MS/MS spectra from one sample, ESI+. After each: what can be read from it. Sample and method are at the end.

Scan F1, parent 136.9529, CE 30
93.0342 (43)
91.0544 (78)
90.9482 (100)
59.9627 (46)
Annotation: Reads as iron adduct ion (FeCH5O4+). This scan alone may not settle the call. Estimated probability 0.95. Retention time: 23.2 min.

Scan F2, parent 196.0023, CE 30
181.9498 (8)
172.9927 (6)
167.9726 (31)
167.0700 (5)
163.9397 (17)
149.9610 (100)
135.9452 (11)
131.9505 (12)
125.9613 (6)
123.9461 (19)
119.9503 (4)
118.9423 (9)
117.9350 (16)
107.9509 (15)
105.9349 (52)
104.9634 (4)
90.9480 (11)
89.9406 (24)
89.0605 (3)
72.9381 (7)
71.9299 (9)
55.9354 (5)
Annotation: Reads as inorganic or metal-containing ion. Estimated probability 0.80. Retention time: 23.2 min.

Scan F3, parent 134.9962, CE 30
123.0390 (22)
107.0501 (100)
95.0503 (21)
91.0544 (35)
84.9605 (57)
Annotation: Unassigned. Retention time: 23.2 min.

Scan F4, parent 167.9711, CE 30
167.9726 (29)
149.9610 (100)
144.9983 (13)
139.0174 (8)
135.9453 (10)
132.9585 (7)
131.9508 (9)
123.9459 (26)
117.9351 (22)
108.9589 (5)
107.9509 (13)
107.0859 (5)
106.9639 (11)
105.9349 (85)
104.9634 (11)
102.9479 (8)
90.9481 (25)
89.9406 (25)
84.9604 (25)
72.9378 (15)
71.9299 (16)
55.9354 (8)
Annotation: Reads as inorganic or metal-containing ion. Estimated probability 0.80. Retention time: 23.2 min.

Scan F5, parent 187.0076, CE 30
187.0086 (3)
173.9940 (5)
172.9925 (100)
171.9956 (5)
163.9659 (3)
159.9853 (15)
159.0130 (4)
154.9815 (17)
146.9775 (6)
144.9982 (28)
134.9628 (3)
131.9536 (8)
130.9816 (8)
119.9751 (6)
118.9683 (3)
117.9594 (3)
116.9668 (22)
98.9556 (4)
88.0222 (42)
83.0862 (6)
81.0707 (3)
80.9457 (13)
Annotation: Losses from the precursor: CH4O to 154.9815, C2H2O to 144.9982. Retention time: 23.2 min.

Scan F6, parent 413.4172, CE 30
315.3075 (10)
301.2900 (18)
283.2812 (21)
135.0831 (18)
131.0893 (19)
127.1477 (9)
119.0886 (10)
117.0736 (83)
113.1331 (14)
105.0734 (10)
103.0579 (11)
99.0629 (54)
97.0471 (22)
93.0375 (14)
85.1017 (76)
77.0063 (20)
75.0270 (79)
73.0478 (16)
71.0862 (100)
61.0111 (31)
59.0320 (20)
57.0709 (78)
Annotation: Fragments with one fitting formula: 113.1331 C8H17+, 85.1017 C6H13+, 71.0862 C5H11+. Retention time: 23.2 min.

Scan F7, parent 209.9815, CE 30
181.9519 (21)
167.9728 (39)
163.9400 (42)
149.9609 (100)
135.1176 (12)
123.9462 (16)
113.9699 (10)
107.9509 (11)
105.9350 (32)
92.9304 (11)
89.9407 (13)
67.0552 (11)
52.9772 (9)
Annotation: Reads as inorganic or metal-containing ion. Estimated probability 0.80. Retention time: 23.2 min.

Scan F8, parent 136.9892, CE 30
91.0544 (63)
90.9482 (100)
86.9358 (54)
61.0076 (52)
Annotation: Reads as inorganic or metal-containing ion. This scan alone may not settle the call. Estimated probability 0.78. Retention time: 23.2 min.

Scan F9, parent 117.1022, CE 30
117.1026 (5) "precursor"
88.0764 (28) "C4H10NO+ (loss of CH3N)"
86.0970 (5)
84.9605 (44)
84.0447 (5)
72.0453 (100) "C3H6NO+ (loss of C2H7N)"
71.0499 (6) "C4H7O+ (loss of CH6N2)"
70.0657 (20) "C4H8N+ (loss of CH5NO)"
58.0660 (5) "C3H8N+ (loss of C2H5NO)"
55.9354 (5)
55.0548 (5) "C4H7+ (loss of CH6N2O)"
Annotation: C5H13N2O+; most likely C5H12N2O as [M+H]+. No structure assigned. Estimated probability 0.90. The spectrum may be mixed. Retention time: 23.2 min.
Candidates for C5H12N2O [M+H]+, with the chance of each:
- Tetramethylurea, CN(C)C(=O)N(C)C (0.53)
- 3-amino-N,N-dimethylpropanamide, CN(C)C(=O)CCN (0.03)
- other (0.44)

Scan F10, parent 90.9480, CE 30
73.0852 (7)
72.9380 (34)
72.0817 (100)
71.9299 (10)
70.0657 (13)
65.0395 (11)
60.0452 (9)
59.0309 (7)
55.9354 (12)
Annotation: Losses from the precursor: H2O to 72.9380. Retention time: 23.2 min.

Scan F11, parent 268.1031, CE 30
268.1061 (4) "precursor"
253.8800 (12)
235.8722 (3)
136.0623 (100) "C5H6N5+"
133.1011 (2)
109.1014 (7)
97.1017 (7) "C7H13+"
95.0862 (12) "C7H11+"
85.1018 (2)
83.0862 (7) "C6H11+"
81.0707 (8) "C6H9+"
71.0499 (3)
69.0707 (6) "C5H9+"
57.0709 (5) "C4H9+"
55.0552 (3)
Annotation: Tentatively Adenosine, Nc1ncnc2c1ncn2C1OC(CO)C(O)C1O (C10H13N5O4, [M+H]+). Likely class: Purine nucleosides. Estimated probability 0.54. Retention time: 23.2 min.
Candidates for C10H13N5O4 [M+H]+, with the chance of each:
- Adenosine, Nc1ncnc2c1ncn2C1OC(CO)C(O)C1O (0.54)
- other (0.46)

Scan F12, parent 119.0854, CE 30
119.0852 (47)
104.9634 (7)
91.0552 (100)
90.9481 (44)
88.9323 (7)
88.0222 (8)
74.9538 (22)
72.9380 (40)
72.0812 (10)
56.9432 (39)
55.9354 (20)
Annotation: Ion formula C9H11+; adduct and structure open. May be an in-source fragment. The spectrum may be mixed. Retention time: 23.2 min.

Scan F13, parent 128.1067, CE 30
128.1066 (100) "precursor"
97.0065 (35)
83.0862 (97) "C6H11+ (loss of CH3NO)"
82.0657 (74) "C5H8N+ (loss of C2H6O)"
71.9965 (35)
Annotation: C7H14NO+; most likely C7H13NO as [M+H]+. No structure assigned. Estimated probability 0.78. Retention time: 23.2 min.
Candidates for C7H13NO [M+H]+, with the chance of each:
- N-Cyclohexylformamide, O=CNC1CCCCC1 (0.41)
- Cyclohexanecarboxamide, NC(=O)C1CCCCC1 (0.25)
- N-[(1-methylcyclopentyl)methylidene]hydroxylamine, CC1(C=NO)CCCC1 (0.03)
- other (0.31)

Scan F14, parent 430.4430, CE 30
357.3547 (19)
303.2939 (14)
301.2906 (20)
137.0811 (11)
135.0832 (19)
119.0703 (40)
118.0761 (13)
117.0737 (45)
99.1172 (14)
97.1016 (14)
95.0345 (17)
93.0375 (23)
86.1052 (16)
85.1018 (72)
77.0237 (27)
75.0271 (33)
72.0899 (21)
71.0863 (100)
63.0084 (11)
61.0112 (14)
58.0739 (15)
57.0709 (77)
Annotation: Fragments with one fitting formula: 119.0703 C5H11O3+, 99.1172 C7H15+, 97.1016 C7H13+, 85.1018 C6H13+, 77.0237 C2H5O3+, 71.0863 C5H11+. Retention time: 23.2 min.

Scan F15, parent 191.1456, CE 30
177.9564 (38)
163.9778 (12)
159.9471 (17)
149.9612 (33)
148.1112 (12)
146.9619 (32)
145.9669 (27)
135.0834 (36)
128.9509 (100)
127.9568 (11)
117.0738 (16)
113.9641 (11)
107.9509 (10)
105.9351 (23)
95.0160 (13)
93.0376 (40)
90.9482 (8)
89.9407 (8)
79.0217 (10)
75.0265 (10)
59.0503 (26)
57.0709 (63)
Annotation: Losses from the precursor: C4H8 to 135.0834. Retention time: 23.2 min.

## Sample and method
Source: Homo sapiens
MS platform: Agilent 6545 QTOF
Extract: 80% methanol
Genotype: KDM2B knockdown (shKDM2B)
Material: breast cancer cells
Strain: MDA-MB-231
Run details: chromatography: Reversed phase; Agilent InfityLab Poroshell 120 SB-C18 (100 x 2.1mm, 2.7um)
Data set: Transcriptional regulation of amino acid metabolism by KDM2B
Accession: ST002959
